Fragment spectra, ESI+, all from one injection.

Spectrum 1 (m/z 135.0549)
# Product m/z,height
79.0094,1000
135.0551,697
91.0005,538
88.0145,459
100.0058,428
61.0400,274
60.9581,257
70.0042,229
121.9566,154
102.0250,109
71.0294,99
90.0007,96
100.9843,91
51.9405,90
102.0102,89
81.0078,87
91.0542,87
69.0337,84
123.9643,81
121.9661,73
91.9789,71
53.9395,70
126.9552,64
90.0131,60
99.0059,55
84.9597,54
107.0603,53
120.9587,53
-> Ion formula probably C7H7N2O+. This ion alone may not settle the call. Some main peaks are unassigned, so the spectrum may be mixed. It comes off at 721 s.

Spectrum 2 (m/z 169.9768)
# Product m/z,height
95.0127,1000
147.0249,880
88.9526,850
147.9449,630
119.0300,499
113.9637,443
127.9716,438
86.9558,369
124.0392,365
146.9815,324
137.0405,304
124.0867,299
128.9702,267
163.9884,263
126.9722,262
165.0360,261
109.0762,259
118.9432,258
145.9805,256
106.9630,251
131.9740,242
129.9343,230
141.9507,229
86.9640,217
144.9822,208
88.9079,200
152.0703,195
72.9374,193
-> Likely inorganic or metal-containing ion. It comes off at 722 s.

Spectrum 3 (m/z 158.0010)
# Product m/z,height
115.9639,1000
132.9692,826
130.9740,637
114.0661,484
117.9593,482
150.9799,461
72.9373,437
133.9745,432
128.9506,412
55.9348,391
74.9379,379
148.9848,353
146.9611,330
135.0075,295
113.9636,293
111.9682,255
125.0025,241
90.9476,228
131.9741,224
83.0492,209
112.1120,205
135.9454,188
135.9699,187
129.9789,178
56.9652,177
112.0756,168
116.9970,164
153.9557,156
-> Likely inorganic or metal-containing ion. It comes off at 723 s.

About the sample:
Sample origin: Homo sapiens
Acquired on: Q Exactive
Preparation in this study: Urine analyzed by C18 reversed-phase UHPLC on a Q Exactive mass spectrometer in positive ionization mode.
Sample metadata: clinical group: healthy; method: C18 RP-UHPLC positive mode, Q Exactive; material: urine
Dataset: SEED Grants - - Urine
Tags: GNPS, Urine, SEED Grants, Metabolomics
Accession: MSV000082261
